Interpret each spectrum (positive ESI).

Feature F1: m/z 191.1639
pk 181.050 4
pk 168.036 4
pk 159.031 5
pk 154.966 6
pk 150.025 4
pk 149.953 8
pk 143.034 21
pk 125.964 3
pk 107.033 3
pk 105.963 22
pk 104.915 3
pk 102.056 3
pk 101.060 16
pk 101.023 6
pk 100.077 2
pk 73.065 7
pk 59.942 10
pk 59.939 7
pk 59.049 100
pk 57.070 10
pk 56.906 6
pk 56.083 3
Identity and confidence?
Ion C10H23O3+, likely [M+H]+ of C10H22O3; structure open. Estimated probability 0.87. Observed at 238 s.
Annotated peaks: 57.070: C4H9+ | 59.049: C3H7O+ | 73.065: C4H9O+ | 101.060: C5H9O2+ loss of C5H14O

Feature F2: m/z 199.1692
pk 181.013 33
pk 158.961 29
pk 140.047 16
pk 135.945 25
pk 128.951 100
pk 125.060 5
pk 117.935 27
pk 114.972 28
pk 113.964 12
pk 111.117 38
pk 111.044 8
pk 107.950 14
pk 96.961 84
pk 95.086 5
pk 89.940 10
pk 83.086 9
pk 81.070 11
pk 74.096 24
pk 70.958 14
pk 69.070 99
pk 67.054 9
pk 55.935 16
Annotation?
Ion C12H23O2+, likely [M+H]+ of C12H22O2; structure open. Some main peaks are unassigned, so the spectrum may be mixed. Observed at 227 s.

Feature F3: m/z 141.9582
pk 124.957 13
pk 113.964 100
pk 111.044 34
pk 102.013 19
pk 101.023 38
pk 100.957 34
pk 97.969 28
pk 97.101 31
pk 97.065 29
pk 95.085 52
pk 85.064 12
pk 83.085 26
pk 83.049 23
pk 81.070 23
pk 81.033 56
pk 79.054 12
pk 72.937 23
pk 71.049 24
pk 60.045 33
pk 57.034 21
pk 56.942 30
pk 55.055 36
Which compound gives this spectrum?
Reads as iron adduct ion (FeC3H4NO2+). Estimated probability 0.97. Observed at 242 s.

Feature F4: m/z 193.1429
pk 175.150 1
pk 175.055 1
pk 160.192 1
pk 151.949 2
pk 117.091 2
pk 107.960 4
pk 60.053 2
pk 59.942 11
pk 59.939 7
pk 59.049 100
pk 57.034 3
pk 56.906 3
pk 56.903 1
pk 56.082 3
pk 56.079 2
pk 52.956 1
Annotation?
Ion C9H21O4+, likely [M+H]+ of C9H20O4; structure open. Likely class: Organooxygen compounds. This scan alone may not settle the call. Estimated probability 0.86. Observed at 223 s.
Possible structures for C9H20O4 [M+H]+ (probability): 2-[2-(2-hydroxypropoxy)propoxy]propan-1-ol, CC(O)COC(C)COC(C)CO 0.21 | 3-[3-(3-hydroxypropoxy)propoxy]propan-1-ol, OCCCOCCCOCCCO 0.03 | something else 0.76
Annotated peaks: 59.049: C3H7O+

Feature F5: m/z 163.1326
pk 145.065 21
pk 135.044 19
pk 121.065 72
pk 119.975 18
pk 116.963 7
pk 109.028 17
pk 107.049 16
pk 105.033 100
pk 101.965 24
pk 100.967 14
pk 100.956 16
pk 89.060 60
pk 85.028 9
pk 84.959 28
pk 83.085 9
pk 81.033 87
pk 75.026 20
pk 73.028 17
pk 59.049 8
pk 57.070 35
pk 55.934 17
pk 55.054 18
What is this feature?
Ion C8H19O3+, likely [M+H]+ of C8H18O3; structure open. Some main peaks are unassigned, so the spectrum may be mixed. Observed at 224 s.

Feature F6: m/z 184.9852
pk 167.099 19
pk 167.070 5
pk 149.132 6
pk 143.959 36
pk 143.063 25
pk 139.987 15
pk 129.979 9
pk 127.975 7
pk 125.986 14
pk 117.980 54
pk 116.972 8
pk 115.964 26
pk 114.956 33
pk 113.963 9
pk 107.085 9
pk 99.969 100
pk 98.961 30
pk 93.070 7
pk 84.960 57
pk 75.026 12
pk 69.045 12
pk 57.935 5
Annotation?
Reads as inorganic or metal-containing ion. Estimated probability 0.80. Observed at 227 s.

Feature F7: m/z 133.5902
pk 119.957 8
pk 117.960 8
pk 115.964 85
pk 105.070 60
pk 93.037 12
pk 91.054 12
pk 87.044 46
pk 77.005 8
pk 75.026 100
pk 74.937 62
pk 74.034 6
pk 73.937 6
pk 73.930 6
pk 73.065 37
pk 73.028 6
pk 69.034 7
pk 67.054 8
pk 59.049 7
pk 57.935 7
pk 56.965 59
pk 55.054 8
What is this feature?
Reads as inorganic or metal-containing ion. This scan alone may not settle the call. Estimated probability 0.78. Observed at 242 s.

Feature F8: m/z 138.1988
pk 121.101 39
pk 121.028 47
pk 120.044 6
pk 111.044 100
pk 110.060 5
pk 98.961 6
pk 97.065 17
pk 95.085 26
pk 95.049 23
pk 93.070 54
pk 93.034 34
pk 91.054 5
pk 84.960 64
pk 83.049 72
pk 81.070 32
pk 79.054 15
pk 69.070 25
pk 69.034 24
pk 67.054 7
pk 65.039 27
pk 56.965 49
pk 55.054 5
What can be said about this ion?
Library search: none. No confident formula. Observed at 239 s.

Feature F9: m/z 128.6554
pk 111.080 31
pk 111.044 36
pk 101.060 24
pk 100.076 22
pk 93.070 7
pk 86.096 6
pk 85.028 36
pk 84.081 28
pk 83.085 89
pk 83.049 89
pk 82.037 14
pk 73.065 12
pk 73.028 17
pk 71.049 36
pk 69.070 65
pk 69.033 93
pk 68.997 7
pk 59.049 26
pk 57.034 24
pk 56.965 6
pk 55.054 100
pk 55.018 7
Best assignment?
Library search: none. No confident formula. Observed at 235 s.

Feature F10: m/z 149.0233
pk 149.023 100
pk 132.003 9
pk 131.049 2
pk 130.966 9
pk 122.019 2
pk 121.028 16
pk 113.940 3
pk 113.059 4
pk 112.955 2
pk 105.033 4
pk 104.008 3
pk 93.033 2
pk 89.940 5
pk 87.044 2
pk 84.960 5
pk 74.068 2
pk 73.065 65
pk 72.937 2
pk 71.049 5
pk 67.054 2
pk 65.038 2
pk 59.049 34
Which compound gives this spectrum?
Tentative composition C8H5O3+. May be an in-source fragment. Observed at 233 s.

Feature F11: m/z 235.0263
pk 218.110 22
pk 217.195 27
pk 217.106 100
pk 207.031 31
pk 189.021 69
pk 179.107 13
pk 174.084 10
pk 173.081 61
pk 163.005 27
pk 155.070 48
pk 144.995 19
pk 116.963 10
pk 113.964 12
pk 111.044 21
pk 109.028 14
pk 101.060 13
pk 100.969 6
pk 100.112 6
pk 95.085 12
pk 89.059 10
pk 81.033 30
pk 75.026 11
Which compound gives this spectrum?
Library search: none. No confident formula. Losses from the precursor: CO to 207.031, CH2O2 to 189.021, SO3 to 155.070. Small ions: 155.070 C8H11O3+, 111.044 C6H7O2+, 109.028 C6H5O2+, 101.060 C5H9O2+, 95.085 C7H11+, 89.059 C4H9O2+, 81.033 C5H5O+. Observed at 236 s.

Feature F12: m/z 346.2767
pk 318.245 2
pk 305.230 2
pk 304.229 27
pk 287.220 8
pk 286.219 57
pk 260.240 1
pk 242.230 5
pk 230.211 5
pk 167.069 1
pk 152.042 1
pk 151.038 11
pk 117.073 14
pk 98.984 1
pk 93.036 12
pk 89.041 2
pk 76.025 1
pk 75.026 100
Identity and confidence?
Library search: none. Ranked ion formulas (unconfirmed): C19H40NO2S+ 0.13. Losses from the precursor: C3H6 to 304.229. Observed at 239 s.

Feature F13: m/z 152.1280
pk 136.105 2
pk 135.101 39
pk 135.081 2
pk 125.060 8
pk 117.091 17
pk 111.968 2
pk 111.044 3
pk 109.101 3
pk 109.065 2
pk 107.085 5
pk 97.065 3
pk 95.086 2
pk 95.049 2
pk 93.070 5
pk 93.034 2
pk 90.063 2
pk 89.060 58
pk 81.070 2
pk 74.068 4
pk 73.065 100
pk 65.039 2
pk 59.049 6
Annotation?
[M+NH4]+ of C6H14O3; best candidate, uncertain: 2-(2-Ethoxyethoxy)ethanol, CCOCCOCCO. Likely class: Organooxygen compounds. Estimated probability 0.54. Observed at 236 s.
Possible structures for C6H14O3 [M+NH4]+ (probability): 2-(2-Ethoxyethoxy)ethanol, CCOCCOCCO 0.54 | something else 0.46
Annotated peaks: 59.049: C3H7O+ loss of C3H11NO2 | 73.065: C4H9O+ loss of C2H9NO2 | 89.060: C4H9O2+ loss of C2H9NO | 117.091: C6H13O2+ loss of H2O + NH3 | 135.101: C6H15O3+ loss of NH3

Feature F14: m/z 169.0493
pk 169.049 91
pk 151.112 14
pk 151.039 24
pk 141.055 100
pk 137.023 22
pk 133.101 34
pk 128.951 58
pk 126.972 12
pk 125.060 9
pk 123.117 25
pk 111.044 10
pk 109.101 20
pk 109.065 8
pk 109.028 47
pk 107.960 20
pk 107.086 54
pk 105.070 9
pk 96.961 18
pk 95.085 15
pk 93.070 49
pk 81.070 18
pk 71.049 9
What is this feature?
Ion C8H9O4+, likely [M+H]+ of C8H8O4; structure open. Observed at 229 s.

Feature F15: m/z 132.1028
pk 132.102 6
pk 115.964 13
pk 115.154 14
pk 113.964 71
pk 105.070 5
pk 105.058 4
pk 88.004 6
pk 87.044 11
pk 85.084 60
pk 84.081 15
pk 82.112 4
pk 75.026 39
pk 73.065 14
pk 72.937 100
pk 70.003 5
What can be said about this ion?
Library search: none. No confident formula. Losses from the precursor: C2H7N to 87.044. Small ions: 87.044 C4H7O2+, 84.081 C5H10N+, 73.065 C4H9O+. Observed at 226 s.

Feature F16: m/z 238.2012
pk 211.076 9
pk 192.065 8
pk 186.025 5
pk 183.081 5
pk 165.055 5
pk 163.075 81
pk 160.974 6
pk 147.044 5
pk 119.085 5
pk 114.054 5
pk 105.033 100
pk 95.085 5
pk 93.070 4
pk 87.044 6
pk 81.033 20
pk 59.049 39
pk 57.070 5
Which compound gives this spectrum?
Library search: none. No confident formula. Observed at 237 s.

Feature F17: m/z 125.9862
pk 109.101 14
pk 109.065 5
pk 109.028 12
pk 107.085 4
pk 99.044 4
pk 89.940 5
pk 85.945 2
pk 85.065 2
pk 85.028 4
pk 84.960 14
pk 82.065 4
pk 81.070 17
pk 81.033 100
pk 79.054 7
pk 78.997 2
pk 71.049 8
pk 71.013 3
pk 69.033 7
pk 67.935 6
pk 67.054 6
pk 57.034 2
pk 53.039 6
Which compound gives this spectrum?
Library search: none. No confident formula. Observed at 239 s.

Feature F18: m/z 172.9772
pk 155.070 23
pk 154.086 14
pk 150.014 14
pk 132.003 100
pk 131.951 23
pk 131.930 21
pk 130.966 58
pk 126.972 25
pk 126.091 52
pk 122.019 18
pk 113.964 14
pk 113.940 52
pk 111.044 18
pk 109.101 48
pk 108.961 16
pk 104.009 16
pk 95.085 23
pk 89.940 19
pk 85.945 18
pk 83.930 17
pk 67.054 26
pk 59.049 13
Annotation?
Reads as iron adduct ion (FeC4H7NO3+). Estimated probability 0.96. Observed at 228 s.

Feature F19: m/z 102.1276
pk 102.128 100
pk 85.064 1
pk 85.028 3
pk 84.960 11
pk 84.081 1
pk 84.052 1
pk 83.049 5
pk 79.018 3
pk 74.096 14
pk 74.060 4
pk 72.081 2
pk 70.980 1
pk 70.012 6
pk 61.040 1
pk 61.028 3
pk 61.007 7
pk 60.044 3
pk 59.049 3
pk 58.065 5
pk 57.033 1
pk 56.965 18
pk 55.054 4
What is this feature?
The ion is C6H16N+. Observed at 235 s.

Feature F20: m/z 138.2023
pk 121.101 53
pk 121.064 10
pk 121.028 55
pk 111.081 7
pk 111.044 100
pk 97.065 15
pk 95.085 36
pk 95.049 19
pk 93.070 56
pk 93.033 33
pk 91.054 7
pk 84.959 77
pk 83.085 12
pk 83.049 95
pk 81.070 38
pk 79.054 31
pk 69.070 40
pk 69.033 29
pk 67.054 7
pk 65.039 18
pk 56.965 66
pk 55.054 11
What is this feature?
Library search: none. No confident formula. Observed at 226 s.

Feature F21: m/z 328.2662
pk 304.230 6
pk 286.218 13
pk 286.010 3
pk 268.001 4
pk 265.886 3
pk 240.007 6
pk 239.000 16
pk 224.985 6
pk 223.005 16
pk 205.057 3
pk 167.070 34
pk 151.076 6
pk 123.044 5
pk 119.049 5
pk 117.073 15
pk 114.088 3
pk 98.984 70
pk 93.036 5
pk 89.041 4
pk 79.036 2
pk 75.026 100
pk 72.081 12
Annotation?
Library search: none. No confident formula. Losses from the precursor: C3H6 to 286.218. Small ions: 72.081 C4H10N+. Observed at 241 s.

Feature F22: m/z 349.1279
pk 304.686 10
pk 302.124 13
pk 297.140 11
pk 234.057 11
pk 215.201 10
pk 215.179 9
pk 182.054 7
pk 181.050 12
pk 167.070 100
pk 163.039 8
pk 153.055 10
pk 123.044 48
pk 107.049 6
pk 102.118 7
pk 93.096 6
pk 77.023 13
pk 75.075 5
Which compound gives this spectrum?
Tentative composition C18H21O7+. Estimated probability 0.89. Observed at 239 s.
Possible structures for C18H20O7 [M+H]+ (probability): Machaerol C, COc1ccc(C2COc3c(cc(O)c(OC)c3O)C2)c(O)c1OC 0.17 | something else 0.83
Annotated peaks: 77.023: C2H5O3+ | 107.049: C7H7O+ | 123.044: C7H7O2+ | 153.055: C8H9O3+ | 163.039: C9H7O3+ | 167.070: C9H11O3+ | 181.050: C9H9O4+

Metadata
The study covers: Aspergillaceae sp., Meruliaceae sp.
Acquired on: Q Exactive Plus
Study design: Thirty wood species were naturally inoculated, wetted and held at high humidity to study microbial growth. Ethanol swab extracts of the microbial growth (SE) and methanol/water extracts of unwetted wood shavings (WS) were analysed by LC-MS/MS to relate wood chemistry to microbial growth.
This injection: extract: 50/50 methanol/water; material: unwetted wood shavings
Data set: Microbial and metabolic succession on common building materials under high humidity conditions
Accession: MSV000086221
